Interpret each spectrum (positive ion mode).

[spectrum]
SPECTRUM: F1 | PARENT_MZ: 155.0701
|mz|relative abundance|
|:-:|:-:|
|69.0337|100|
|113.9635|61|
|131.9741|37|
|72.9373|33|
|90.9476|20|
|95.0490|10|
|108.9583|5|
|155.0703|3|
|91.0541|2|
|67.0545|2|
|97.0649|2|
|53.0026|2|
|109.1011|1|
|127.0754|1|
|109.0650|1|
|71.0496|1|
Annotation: Composition C8H11O3+; not identified further. This ion alone may not settle the call. Some main peaks are unassigned, so the spectrum may be mixed. Retention 4.1 min.

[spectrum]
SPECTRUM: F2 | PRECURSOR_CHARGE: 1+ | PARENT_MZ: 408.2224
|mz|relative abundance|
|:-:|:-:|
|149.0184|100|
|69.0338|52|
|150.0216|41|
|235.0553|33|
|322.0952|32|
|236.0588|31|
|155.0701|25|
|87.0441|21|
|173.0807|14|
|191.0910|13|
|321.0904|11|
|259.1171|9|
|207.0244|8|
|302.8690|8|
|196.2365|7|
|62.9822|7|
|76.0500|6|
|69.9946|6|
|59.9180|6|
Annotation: Small ions: 173.0807 C8H13O4+, 155.0701 C8H11O3+, 87.0441 C4H7O2+, 69.0338 C4H5O+. Retention 3.8 min.

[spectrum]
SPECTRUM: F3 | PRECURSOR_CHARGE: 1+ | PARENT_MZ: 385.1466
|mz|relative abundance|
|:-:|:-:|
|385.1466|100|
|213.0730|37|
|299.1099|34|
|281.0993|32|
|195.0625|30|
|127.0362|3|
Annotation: [M+Na]+ of C16H26O9, probably CC(O)CC(=O)OC(C)CC(=O)OC(C)CC(=O)OC(C)CC(=O)O. Retention 3.8 min.
Annotated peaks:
- 385.1466 = precursor
- 299.1099 = C12H20NaO7+ (C4H6O2 lost)
- 281.0993 = C12H18NaO6+
- 213.0730 = C8H14NaO5+
- 195.0625 = C8H12NaO4+
- 127.0362 = C4H8NaO3+
Ranked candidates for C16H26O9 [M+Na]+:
- CC(O)CC(=O)OC(C)CC(=O)OC(C)CC(=O)OC(C)CC(=O)O, p=0.78
- not listed, p=0.22

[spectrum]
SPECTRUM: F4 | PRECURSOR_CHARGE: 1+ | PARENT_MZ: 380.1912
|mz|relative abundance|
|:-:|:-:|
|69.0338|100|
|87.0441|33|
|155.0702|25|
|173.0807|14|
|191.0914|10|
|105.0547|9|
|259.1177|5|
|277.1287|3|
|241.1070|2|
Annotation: [M+NH4]+ of C16H26O9, probably CC(O)CC(=O)OC(C)CC(=O)OC(C)CC(=O)OC(C)CC(=O)O. Retention 3.7 min.
Annotated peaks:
- 259.1177 = C12H19O6+
- 191.0914 = C8H15O5+
- 173.0807 = C8H13O4+
- 155.0702 = C8H11O3+
- 105.0547 = C4H9O3+
- 87.0441 = C4H7O2+
- 69.0338 = C4H5O+
Ranked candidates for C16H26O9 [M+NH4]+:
- CC(O)CC(=O)OC(C)CC(=O)OC(C)CC(=O)OC(C)CC(=O)O, p=0.78
- not listed, p=0.22

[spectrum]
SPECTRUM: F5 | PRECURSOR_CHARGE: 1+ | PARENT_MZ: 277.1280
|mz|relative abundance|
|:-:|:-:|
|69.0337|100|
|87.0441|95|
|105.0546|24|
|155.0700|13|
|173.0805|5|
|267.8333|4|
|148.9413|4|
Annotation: [M+H]+ of C12H20O7; a weak lead is 3R-[3R-(3R-Hydroxybutyryloxy)-butyryloxy)buteric acid, CC(O)CC(=O)OC(C)CC(=O)OC(C)CC(=O)O or something close to it. Retention 3.8 min.
Annotated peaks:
- 173.0805 = C8H13O4+
- 155.0700 = C8H11O3+
- 105.0546 = C4H9O3+
- 87.0441 = C4H7O2+
- 69.0337 = C4H5O+
Ranked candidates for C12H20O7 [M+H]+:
- 3R-[3R-(3R-Hydroxybutyryloxy)-butyryloxy)buteric acid, CC(O)CC(=O)OC(C)CC(=O)OC(C)CC(=O)O, p=0.44
- not listed, p=0.56

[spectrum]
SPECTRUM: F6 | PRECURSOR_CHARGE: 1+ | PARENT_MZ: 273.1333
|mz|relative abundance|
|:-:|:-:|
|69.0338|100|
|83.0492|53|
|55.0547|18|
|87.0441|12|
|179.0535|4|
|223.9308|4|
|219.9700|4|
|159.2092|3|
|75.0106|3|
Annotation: C13H21O6+; most likely C13H20O6 as [M+H]+. No structure assigned. Retention 4.0 min.
Annotated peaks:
- 87.0441 = C4H7O2+
- 83.0492 = C5H7O+
- 69.0338 = C4H5O+
- 55.0547 = C4H7+
Ranked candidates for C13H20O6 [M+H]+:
- CC1CCC(=O)OC(C)CC(=O)OC(C)CC(=O)O1 (in silico), p=0.15
- CC1CC(=O)OC(CCCC2OC(=O)CC(C)O2)O1, p=0.11
- CCC1CC(=O)OC(C)CC(=O)OC(C)CC(=O)O1, p=0.05
- C=C(C)C(=O)OCC(CO)(CO)COC(=O)C(=C)C, p=0.04
- not listed, p=0.65

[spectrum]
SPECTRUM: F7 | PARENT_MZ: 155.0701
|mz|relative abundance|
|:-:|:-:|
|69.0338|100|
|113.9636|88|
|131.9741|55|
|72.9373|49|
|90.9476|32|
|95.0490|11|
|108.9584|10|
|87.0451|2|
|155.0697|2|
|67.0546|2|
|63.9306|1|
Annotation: Best ion formula, uncertain: C8H11O3+. Possibly formed in the source. Some main peaks are unassigned, so the spectrum may be mixed. Retention 3.5 min.

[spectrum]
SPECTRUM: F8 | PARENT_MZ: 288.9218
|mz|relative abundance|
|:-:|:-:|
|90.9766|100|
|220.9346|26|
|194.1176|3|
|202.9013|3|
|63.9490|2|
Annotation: Likely inorganic or metal-containing ion. Retention 4.2 min.

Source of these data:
Source given for the study: environmental samples
MS platform: Q Exactive
Study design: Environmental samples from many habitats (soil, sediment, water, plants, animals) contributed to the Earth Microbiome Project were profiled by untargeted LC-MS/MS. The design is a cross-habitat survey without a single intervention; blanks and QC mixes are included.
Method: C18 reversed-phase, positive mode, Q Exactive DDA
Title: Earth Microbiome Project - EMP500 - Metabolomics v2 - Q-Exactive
